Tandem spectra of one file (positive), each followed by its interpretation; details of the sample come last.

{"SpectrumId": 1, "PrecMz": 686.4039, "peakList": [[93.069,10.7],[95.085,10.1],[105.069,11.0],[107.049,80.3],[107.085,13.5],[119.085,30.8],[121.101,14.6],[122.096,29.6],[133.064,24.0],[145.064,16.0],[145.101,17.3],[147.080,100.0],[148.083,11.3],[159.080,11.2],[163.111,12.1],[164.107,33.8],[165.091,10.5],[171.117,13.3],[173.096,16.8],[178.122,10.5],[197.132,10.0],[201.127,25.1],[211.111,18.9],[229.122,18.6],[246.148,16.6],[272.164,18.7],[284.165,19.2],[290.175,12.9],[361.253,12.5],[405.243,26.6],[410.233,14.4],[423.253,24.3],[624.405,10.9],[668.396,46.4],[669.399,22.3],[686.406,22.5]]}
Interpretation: Tentative formulas, best first: C35H60NO12+ (100% of fragment height); C33H61NNaO12+ (100% of fragment height); C42H56NO7+ (100% of fragment height). Assuming C35H60NO12+: assigned ions: 668.396 C35H58NO11+, 624.405 C34H58NO9+, 423.253 C20H39O9+, 410.233 C18H36NO9+, 405.243 C20H37O8+, 361.253 C26H33O+, 290.175 C17H24NO3+, 284.165 C18H22NO2+, 272.164 C17H22NO2+, 246.148 C15H20NO2+, 229.122 C15H17O2+, 211.111 C15H15O+, 201.127 C14H17O+, 197.132 C15H17+, 178.122 C11H16NO+, 173.096 C12H13O+, 171.117 C13H15+, 165.091 C10H13O2+, 164.107 C10H14NO+, 163.111 C11H15O+, 159.080 C11H11O+, 147.080 C10H11O+, 145.101 C11H13+, 145.064 C10H9O+, 133.064 C9H9O+, 122.096 C8H12N+, 121.101 C9H13+, 119.085 C9H11+, 107.085 C8H11+, 107.049 C7H7O+, 105.069 C8H9+, 95.085 C7H11+, 93.069 C7H9+. Neutral losses: H2O to 668.396. Observed at 655 s.

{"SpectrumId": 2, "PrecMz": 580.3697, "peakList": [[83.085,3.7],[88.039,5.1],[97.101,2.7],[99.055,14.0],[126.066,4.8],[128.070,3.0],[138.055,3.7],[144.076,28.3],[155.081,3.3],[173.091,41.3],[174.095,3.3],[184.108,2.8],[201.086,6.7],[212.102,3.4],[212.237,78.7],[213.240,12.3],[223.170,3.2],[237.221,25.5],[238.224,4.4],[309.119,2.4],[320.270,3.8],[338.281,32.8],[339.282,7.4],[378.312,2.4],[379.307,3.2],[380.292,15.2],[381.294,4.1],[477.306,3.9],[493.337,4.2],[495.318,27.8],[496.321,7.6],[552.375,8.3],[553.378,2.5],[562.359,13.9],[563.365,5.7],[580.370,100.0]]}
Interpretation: Tentative formulas, best first: C34H50N3O5+ (89% of fragment height). Neutral losses: H2O to 562.359, CO to 552.375. Low-mass fragments fit 99.055 C4H7N2O+, 88.039 C3H6NO2+. Observed at 698 s.

{"SpectrumId": 3, "PrecMz": 272.1637, "peakList": [[118.064,3.8,"C8H8N+"],[130.064,4.5,"C9H8N+"],[144.079,5.3,"C10H10N+"],[145.084,1.9],[158.062,1.9],[159.067,16.3,"C10H9NO+•"],[160.073,6.3],[172.075,16.6,"C11H10NO+"],[173.083,27.8,"C11H11NO+•"],[174.088,5.6],[176.069,2.4,"C10H10NO2+"],[184.075,9.3,"C12H10NO+"],[185.080,3.1],[186.090,7.5,"C12H12NO+"],[187.096,2.1],[197.083,2.9],[198.091,16.0,"C13H12NO+"],[199.094,3.2],[200.106,2.7,"C13H14NO+"],[212.107,6.2,"C14H14NO+"],[226.123,2.3,"C15H16NO+"],[270.184,37.8],[272.164,100.0,"C17H22NO2+ precursor"]]}
Interpretation: Ion formula C17H22NO2+; adduct and structure open. (p = 1.00). Observed at 652 s.

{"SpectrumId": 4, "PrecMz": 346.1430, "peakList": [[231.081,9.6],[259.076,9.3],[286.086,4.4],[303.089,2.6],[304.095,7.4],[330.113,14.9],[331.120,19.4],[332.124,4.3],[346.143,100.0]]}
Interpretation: Neutral losses: C3H6 to 304.095. Observed at 679 s.

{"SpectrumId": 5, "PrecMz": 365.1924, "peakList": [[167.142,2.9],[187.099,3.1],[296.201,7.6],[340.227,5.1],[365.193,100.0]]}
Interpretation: Ion formula probably C20H29O6+. This scan alone may not settle the call. Observed at 688 s.

{"SpectrumId": 6, "PrecMz": 368.2211, "peakList": [[167.143,5.2,"C11H19O+"],[186.089,5.5,"C12H12NO+"],[187.098,34.1,"C12H13NO+•"],[188.104,9.2],[198.091,5.7,"C13H12NO+"],[200.105,6.6,"C13H14NO+"],[212.105,5.2,"C14H14NO+"],[226.122,13.2,"C15H16NO+"],[229.108,4.3,"C14H15NO2+•"],[240.137,6.3,"C16H18NO+"],[284.200,20.0,"C19H26NO+"],[296.200,35.6,"C20H26NO+"],[297.204,7.4],[324.194,6.9,"C21H26NO2+"],[340.227,40.7,"C22H30NO2+"],[341.231,9.7],[366.199,4.8],[368.221,100.0,"C23H30NO3+ precursor"]]}
Interpretation: Ion formula probably C23H30NO3+. (p = 0.55). Observed at 691 s.

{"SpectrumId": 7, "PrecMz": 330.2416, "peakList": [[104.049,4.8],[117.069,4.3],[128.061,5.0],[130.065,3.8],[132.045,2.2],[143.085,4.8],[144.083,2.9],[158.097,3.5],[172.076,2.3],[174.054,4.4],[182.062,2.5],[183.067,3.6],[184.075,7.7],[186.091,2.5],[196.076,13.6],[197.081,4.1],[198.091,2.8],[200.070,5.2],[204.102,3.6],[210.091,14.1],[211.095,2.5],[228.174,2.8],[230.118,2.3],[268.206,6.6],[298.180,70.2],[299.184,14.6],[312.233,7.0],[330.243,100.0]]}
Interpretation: Ion formula C21H32NO2+; adduct and structure open. This scan alone may not settle the call. Some main peaks are unassigned, so the spectrum may be mixed. Observed at 653 s.

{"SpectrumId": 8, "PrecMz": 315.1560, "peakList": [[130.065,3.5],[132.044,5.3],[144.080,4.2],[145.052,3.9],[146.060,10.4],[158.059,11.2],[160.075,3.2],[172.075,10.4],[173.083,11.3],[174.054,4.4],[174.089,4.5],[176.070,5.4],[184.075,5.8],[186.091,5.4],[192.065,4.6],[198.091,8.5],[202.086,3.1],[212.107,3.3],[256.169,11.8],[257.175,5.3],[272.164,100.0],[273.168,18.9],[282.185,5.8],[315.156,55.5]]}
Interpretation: Ion formula C17H24NaO4+; adduct and structure open. This ion alone may not settle the call. Some main peaks are unassigned, so the spectrum may be mixed. Observed at 648 s.

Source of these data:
Species: Burkholderia
MS platform: impact
Strain: Burkholderia thailandensis E264
Medium: LB
Extract: ethyl acetate
Time: 48 h
Data set: Burkholderia trimethoprim LB
